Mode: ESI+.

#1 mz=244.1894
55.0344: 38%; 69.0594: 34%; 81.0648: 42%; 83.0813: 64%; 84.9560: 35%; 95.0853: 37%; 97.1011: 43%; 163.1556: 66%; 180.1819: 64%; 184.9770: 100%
Ion C13H26NO3+, likely [M+H]+ of C13H25NO3; structure open. Some main peaks are unassigned, so the spectrum may be mixed. Retention 412 s.

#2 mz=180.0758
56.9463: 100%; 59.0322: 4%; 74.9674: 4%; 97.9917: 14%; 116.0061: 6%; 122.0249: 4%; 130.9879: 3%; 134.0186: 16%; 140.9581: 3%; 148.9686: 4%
Ion formula probably C8H10N3O2+. Some main peaks are unassigned, so the spectrum may be mixed. Retention 416 s.

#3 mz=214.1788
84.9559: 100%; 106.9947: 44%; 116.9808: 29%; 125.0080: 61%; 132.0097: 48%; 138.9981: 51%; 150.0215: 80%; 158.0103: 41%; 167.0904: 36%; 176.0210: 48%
Ion formula probably C12H24NO2+. Some main peaks are unassigned, so the spectrum may be mixed. Retention 417 s.

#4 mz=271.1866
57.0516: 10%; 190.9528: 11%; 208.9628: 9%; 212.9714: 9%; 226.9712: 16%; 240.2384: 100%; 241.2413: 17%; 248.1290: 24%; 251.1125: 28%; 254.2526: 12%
No formula scored well. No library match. Retention 430 s.

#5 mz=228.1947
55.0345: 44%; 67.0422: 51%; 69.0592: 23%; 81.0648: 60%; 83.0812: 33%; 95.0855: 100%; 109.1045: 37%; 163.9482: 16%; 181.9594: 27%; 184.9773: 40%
The ion is C13H26NO2+. Some main peaks are unassigned, so the spectrum may be mixed. Retention 440 s.

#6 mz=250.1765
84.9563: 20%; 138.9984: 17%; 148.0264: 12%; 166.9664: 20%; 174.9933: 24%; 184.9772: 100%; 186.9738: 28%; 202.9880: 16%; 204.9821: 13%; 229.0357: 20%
The ion is C13H25NNaO2+. Another ion of the same compound would help confirm this. Some main peaks are unassigned, so the spectrum may be mixed. Retention 441 s.

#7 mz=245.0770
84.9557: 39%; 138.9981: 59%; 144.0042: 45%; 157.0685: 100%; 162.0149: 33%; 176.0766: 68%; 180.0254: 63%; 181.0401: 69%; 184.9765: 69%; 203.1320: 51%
Ion formula probably C12H14NaO4+. A better scan would help confirm this. Some main peaks are unassigned, so the spectrum may be mixed. Retention 458 s.

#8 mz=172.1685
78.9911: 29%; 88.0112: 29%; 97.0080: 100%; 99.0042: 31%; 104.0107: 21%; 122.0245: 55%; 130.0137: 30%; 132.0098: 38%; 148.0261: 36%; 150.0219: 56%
Ion formula probably C10H22NO+. Some main peaks are unassigned, so the spectrum may be mixed. Retention 459 s.

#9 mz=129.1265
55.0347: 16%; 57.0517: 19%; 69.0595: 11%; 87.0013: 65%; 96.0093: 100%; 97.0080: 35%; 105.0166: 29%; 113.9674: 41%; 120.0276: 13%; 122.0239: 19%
Ion formula probably C8H17O+. Another ion of the same compound would help confirm this. Some main peaks are unassigned, so the spectrum may be mixed. Retention 469 s.

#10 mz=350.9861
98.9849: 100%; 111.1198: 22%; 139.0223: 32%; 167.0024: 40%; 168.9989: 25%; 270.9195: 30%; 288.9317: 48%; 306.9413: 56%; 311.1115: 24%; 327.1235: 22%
No formula scored well. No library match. Retention 480 s.

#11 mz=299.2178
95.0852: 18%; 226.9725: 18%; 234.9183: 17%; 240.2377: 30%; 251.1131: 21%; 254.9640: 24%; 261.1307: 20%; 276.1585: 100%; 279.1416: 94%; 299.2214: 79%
By mass alone: 95.0852 C7H11+. No formula scored well. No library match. Retention 494 s.

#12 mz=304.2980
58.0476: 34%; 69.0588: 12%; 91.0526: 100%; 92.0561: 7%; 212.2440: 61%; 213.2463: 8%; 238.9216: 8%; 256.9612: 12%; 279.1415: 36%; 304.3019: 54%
Ion formula probably C21H38N+. Some main peaks are unassigned, so the spectrum may be mixed. Retention 498 s.

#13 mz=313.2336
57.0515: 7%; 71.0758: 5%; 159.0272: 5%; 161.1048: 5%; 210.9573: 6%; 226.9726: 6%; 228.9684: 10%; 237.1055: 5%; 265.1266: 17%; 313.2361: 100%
No formula scored well. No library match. Retention 501 s.

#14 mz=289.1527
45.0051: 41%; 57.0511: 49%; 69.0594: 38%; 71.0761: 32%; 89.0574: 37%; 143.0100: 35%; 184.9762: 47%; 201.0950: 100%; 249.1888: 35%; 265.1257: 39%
The ion is C12H27NaO4P+. Another ion of the same compound would help confirm this. Some main peaks are unassigned, so the spectrum may be mixed. Retention 511 s.

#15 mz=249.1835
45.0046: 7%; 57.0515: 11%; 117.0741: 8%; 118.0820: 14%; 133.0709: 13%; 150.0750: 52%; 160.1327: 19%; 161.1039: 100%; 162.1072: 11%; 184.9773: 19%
Ion formula probably C16H25O2+. A better scan would help confirm this. Some main peaks are unassigned, so the spectrum may be mixed. Retention 518 s.

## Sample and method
Organism: Taonia atomaria
Acquired on: LCMS-qTOF
Preparation in this study: Algal surface extracted for 5 s in methanol; analysed by LC-qTOF mass spectrometry.
Extract: methanol, 5 s surface dip
Material: algal surface extract
Title: Taonia atomaria EMPREINTES project
